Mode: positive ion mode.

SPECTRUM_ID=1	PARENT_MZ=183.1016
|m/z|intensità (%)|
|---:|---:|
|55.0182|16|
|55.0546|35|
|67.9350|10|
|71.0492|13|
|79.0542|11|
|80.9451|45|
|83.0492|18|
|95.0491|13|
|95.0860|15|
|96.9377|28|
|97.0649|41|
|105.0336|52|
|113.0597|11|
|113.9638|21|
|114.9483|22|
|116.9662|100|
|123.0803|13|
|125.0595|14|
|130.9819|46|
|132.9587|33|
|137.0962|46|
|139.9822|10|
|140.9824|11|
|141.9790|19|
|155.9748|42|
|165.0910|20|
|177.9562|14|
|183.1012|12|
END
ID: Best ion formula, uncertain: C10H15O3+. Some main peaks are unassigned, so the spectrum may be mixed.

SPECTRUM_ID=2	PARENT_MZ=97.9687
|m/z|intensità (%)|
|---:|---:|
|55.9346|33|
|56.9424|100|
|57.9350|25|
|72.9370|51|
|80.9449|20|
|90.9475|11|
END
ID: Reads as inorganic or metal-containing ion. Estimated probability 0.80.

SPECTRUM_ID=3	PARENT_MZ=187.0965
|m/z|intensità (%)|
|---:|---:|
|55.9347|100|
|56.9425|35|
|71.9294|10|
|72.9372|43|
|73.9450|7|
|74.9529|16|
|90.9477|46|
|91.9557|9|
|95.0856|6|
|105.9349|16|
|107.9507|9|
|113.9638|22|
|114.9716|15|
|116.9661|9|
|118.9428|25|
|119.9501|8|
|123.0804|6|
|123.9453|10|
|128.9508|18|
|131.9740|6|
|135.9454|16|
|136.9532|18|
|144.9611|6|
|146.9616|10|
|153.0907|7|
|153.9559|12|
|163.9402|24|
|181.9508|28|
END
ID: Best ion formula, uncertain: C9H15O4+. This spectrum alone may not be enough to confirm it. Some main peaks are unassigned, so the spectrum may be mixed.

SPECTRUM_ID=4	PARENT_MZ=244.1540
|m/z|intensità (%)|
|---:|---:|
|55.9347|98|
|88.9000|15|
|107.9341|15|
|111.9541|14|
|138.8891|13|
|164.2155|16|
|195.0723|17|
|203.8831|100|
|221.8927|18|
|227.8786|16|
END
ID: Best ion formula, uncertain: C12H22NO4+. Some main peaks are unassigned, so the spectrum may be mixed.

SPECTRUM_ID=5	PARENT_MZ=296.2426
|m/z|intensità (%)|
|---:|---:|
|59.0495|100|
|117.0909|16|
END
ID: Best ion formula, uncertain: C14H34NO5+. Estimated probability 0.71.
Chance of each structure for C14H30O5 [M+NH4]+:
- CCOCC(C)OCC(C)OCC(C)OCC(C)O, p=0.27
- 2-[2-[2-(2-ethoxypropoxy)propoxy]propoxy]propan-1-ol, CCOC(C)COC(C)COC(C)COC(C)CO, p=0.08
- CCOCCCOCCCOCCCOCCCO (in silico), p=0.03
- not listed, p=0.62
Assigned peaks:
- 117.0909 = C6H13O2+ (loss of C8H21NO3)
- 59.0495 = C3H7O+

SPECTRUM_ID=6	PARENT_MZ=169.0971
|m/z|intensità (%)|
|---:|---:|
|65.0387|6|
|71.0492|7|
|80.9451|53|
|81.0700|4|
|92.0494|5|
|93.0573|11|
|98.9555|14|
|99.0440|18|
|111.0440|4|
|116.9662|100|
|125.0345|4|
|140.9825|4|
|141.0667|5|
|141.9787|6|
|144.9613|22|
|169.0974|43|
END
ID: Small ions: 99.0440 C5H7O2+, 71.0492 C4H7O+, 65.0387 C5H5+.

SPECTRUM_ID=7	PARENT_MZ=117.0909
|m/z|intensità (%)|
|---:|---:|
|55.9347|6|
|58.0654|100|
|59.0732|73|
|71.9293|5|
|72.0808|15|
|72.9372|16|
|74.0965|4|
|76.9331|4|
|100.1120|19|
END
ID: Best ion formula, uncertain: C6H13O2+. This spectrum alone may not be enough to confirm it. Some main peaks are unassigned, so the spectrum may be mixed.

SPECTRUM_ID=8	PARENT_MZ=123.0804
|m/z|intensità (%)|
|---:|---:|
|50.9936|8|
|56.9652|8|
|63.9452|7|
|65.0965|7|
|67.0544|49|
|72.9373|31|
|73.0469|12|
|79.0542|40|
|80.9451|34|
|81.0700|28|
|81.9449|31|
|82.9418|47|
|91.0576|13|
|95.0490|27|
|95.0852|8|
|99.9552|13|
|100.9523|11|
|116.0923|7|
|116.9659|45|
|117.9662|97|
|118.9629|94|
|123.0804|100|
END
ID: Best ion formula, uncertain: C8H11O+. Some main peaks are unassigned, so the spectrum may be mixed.

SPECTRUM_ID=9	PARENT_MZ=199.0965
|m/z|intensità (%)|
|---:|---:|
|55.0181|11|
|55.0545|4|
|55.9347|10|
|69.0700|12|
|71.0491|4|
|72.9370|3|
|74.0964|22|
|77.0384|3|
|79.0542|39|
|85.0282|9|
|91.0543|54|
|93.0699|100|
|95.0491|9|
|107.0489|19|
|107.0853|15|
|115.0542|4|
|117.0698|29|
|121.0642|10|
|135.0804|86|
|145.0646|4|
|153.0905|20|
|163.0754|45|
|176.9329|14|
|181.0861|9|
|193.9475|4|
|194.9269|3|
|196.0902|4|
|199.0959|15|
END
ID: C10H15O4+; most likely C10H14O4 as [M+H]+. No structure assigned. Estimated probability 0.84.
Assigned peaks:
- 199.0959 = C10H15O4+ (precursor)
- 181.0861 = C10H13O3+ (loss of H2O)
- 163.0754 = C10H11O2+ (loss of 2 H2O)
- 153.0905 = C9H13O2+ (loss of CH2O2)
- 145.0646 = C10H9O+ (loss of 3 H2O)
- 135.0804 = C9H11O+ (loss of CH2O2 + H2O)
- 121.0642 = C8H9O+ (loss of C2H6O3)
- 117.0698 = C9H9+ (loss of CH6O4)
- 115.0542 = C9H7+ (loss of CH8O4)
- 107.0853 = C8H11+ (loss of C2H4O4)
- 107.0489 = C7H7O+ (loss of C3H8O3)
- 95.0491 = C6H7O+ (loss of C4H8O3)
- 93.0699 = C7H9+ (loss of C3H6O4)
- 91.0543 = C7H7+ (loss of C3H8O4)
- 85.0282 = C4H5O2+ (loss of C6H10O2)
- 79.0542 = C6H7+ (loss of C4H8O4)
- 69.0700 = C5H9+ (loss of C5H6O4)
- 55.0181 = C3H3O+ (loss of C7H12O3)

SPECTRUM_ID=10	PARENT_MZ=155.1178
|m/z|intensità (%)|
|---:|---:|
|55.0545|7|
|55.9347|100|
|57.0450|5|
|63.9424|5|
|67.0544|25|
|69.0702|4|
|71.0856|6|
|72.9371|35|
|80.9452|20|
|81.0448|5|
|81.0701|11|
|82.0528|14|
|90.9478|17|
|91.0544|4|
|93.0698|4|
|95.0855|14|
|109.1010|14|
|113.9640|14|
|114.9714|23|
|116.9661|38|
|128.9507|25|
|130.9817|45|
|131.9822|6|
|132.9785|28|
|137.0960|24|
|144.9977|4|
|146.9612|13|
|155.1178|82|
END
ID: Best ion formula, uncertain: C8H15N2O+. Some main peaks are unassigned, so the spectrum may be mixed.

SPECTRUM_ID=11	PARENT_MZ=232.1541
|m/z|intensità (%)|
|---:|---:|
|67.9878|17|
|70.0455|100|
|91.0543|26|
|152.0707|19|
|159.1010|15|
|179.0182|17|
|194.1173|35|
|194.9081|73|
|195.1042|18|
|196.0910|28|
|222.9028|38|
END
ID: Best ion formula, uncertain: C11H22NO4+. Some main peaks are unassigned, so the spectrum may be mixed.

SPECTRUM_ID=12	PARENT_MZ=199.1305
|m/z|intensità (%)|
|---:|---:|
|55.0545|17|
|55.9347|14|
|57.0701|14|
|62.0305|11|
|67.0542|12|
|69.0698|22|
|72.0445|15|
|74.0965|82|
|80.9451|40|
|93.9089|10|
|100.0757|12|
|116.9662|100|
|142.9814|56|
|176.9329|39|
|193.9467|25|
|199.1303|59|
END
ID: Small ions: 74.0965 C4H12N+, 57.0701 C4H9+.

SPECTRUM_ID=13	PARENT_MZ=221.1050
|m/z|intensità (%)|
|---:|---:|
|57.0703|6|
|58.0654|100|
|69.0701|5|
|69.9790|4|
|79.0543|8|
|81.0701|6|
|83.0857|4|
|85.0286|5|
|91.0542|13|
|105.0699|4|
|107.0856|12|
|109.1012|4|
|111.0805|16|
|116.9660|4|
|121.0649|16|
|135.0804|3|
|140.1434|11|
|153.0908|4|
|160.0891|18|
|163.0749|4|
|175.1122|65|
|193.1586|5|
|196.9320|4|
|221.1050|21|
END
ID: Small ions: 140.1434 C9H18N+, 111.0805 C7H11O+, 91.0542 C7H7+, 85.0286 C4H5O2+, 81.0701 C6H9+, 79.0543 C6H7+, 69.0701 C5H9+, 58.0654 C3H8N+, 57.0703 C4H9+.

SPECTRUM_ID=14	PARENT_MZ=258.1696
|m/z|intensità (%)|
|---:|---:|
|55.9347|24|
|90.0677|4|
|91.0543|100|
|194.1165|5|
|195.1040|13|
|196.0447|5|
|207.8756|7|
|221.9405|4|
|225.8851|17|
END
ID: Formula candidates: C13H24NO4+ 0.15.

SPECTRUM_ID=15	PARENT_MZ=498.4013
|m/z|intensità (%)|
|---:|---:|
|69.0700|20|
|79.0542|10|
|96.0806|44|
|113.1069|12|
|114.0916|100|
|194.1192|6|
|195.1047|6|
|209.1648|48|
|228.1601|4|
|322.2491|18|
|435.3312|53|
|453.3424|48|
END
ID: Neutral losses: C2H7N to 453.3424. Small ions: 114.0916 C6H12NO+, 113.1069 C6H13N2+, 96.0806 C6H10N+, 79.0542 C6H7+, 69.0700 C5H9+. Formula candidates: C26H52N5O4+ 0.19.
